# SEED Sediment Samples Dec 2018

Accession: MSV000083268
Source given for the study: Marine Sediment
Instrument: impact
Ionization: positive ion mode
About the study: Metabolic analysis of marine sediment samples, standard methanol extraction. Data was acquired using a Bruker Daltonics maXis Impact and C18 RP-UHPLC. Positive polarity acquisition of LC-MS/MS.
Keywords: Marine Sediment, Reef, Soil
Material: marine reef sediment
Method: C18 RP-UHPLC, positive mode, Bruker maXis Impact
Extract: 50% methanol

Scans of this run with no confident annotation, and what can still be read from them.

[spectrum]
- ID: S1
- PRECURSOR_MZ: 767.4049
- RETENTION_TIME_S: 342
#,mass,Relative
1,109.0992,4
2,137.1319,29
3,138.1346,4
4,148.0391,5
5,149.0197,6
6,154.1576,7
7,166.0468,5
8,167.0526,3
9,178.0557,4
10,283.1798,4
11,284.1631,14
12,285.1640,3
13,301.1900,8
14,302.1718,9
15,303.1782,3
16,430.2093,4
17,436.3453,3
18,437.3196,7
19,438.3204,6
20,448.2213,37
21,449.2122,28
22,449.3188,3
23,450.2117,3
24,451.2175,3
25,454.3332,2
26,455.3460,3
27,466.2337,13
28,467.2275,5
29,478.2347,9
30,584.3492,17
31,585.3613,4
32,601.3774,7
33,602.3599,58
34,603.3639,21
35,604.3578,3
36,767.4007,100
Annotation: Ion C44H55N4O8+, likely [M+H]+ of C44H54N4O8; structure open.
Peak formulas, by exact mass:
  767.4007: C44H55N4O8+ precursor
  601.3774: C41H49N2O2+
  467.2275: C25H31N4O5+
  466.2337: C26H32N3O5+
  450.2117: C23H32NO8+
  449.3188: C34H41+
  449.2122: C31H29O3+
  448.2213: C26H30N3O4+
  438.3204: C25H44NO5+
  437.3196: C33H41+
  301.1900: C18H25N2O2+
  283.1798: C18H23N2O+
  149.0197: C3H5N2O5+
  148.0391: C8H6NO2+
  137.1319: C10H17+

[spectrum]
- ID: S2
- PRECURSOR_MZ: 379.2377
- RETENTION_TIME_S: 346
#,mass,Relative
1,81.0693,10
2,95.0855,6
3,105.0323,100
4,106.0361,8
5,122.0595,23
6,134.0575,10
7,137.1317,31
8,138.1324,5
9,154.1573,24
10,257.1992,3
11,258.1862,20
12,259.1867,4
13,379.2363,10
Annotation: Small ions: 137.1317 C10H17+, 122.0595 C7H8NO+, 95.0855 C7H11+, 81.0693 C6H9+.

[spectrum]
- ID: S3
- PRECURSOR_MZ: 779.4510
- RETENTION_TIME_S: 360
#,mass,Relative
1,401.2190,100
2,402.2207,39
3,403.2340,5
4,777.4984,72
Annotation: Best ion formula, uncertain: C48H60N4NaO4+. Another ion of the same compound would help confirm this.

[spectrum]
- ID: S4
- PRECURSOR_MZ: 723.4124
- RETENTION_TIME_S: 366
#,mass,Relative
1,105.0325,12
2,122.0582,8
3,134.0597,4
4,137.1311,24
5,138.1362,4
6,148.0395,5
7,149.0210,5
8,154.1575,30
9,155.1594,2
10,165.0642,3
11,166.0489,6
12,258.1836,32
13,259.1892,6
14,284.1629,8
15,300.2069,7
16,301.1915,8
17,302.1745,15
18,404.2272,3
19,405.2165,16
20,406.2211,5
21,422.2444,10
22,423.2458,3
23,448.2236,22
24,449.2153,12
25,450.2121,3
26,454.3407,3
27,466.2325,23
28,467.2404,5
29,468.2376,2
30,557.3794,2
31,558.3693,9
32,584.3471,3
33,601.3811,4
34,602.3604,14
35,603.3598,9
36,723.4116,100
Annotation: Ion C43H55N4O6+, likely [M+H]+ of C43H54N4O6; structure open.
Peak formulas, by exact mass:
  723.4116: C43H55N4O6+ precursor
  584.3471: C36H46N3O4+
  558.3693: C35H48N3O3+
  466.2325: C26H32N3O5+
  454.3407: C28H44N3O2+
  448.2236: C26H30N3O4+
  422.2444: C25H32N3O3+
  405.2165: C25H29N2O3+
  302.1745: C18H24NO3+
  301.1915: C18H25N2O2+
  300.2069: C18H26N3O+
  284.1629: C16H20N4O+•
  258.1836: C15H22N4+•
  166.0489: C8H8NO3+
  148.0395: C8H6NO2+
  134.0597: C8H8NO+
  105.0325: C7H5O+

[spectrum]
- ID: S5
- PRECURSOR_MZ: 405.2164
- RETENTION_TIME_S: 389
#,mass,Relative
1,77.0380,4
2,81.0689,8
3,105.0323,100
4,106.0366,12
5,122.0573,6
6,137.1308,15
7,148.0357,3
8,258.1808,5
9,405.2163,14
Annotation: Best ion formula, uncertain: C25H29N2O3+. A better scan would help confirm this.

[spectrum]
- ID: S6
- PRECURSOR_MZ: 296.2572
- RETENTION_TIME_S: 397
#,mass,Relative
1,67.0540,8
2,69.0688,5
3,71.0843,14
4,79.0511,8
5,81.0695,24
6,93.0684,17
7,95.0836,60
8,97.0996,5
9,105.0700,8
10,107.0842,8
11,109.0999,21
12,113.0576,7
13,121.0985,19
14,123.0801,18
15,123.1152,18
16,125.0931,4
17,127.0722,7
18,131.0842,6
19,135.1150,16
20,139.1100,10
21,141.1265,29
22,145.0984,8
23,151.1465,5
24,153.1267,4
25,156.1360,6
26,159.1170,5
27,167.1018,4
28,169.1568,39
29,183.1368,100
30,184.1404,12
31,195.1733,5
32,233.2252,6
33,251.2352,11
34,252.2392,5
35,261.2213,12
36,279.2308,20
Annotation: Best ion formula, uncertain: C18H34NO2+. A better scan would help confirm this.

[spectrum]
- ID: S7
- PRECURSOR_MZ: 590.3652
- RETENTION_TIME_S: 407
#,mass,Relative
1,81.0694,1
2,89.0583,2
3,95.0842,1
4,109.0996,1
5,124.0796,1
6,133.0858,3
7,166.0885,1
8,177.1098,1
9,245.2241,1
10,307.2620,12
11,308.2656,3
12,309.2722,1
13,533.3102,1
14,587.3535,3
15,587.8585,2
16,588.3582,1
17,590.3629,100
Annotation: Small ions: 133.0858 C6H13O3+, 81.0694 C6H9+. Possible markers: 133.0858 (polyethylene glycol unit).

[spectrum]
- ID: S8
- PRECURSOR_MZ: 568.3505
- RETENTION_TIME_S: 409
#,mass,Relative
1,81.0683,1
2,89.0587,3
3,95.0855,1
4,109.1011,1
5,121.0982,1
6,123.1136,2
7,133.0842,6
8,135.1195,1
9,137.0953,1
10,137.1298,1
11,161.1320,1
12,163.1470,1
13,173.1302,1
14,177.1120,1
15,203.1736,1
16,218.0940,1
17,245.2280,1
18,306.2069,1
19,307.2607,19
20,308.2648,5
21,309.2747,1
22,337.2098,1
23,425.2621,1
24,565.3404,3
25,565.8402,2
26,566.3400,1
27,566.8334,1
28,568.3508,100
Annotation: Small ions: 161.1320 C12H17+, 109.1011 C8H13+, 95.0855 C7H11+.

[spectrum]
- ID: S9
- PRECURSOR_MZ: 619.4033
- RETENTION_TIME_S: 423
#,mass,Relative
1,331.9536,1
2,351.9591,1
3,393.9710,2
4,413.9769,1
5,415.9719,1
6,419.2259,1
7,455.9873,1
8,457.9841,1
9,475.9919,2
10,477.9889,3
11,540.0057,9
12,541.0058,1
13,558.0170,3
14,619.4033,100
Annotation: Best ion formula, uncertain: C30H60NaO11+.

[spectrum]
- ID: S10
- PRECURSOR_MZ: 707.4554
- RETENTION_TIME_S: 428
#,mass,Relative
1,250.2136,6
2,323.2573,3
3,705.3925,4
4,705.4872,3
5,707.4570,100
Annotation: Best ion formula, uncertain: C34H68NaO13+. A better scan would help confirm this.

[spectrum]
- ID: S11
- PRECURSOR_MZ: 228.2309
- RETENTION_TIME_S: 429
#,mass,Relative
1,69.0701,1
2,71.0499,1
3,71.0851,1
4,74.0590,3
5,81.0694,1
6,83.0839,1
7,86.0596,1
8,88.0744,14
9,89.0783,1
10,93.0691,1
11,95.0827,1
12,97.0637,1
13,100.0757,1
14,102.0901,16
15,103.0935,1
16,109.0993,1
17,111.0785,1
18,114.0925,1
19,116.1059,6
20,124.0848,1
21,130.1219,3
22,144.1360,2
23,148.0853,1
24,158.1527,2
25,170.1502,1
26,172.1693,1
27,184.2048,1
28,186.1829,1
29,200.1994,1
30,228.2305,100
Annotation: Small ions: 172.1693 C10H22NO+, 100.0757 C5H10NO+, 86.0596 C4H8NO+, 71.0851 C5H11+, 69.0701 C5H9+.

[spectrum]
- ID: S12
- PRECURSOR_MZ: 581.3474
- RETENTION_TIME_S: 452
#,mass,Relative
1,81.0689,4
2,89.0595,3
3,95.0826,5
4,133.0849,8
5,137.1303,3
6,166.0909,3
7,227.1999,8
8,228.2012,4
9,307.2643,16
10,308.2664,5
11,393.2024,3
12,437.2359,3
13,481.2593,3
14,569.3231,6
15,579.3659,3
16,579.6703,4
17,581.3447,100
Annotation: Best ion formula, uncertain: C33H50NaO7+. A better scan would help confirm this.

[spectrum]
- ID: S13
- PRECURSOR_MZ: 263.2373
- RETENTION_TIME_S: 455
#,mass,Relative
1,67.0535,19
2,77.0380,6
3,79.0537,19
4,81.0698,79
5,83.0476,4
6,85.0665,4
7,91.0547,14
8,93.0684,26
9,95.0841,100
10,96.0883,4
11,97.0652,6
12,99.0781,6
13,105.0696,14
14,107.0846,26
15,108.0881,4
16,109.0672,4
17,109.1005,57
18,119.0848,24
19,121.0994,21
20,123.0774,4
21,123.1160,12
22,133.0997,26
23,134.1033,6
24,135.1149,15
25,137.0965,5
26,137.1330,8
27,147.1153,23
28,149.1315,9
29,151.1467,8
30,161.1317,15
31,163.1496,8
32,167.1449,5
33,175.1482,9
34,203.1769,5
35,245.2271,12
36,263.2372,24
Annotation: Composition C18H31O+; not identified further. Class: Fatty Acyls.
Peak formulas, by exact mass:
  263.2372: C18H31O+ precursor
  175.1482: C13H19+ loss of C5H12O
  161.1317: C12H17+
  149.1315: C11H17+
  137.1330: C10H17+
  137.0965: C9H13O+
  123.1160: C9H15+
  119.0848: C9H11+
  109.1005: C8H13+
  107.0846: C8H11+
  105.0696: C8H9+
  97.0652: C6H9O+
  91.0547: C7H7+
  81.0698: C6H9+
  79.0537: C6H7+
  77.0380: C6H5+
  67.0535: C5H7+

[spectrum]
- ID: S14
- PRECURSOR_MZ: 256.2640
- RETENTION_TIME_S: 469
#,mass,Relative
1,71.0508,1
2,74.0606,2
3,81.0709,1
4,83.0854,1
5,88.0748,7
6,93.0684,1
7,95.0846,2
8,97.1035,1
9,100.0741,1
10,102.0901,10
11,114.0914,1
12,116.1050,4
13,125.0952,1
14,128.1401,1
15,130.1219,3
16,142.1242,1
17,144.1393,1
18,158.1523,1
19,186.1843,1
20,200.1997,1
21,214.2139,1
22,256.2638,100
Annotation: Composition C16H34NO+; not identified further. A better scan would help confirm this.

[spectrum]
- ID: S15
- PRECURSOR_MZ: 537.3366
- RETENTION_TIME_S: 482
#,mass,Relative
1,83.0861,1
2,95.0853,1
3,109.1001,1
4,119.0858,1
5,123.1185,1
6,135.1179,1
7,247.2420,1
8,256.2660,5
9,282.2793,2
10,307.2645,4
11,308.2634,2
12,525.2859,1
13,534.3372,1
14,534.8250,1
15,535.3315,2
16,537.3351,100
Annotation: Small ions: 119.0858 C9H11+, 95.0853 C7H11+.
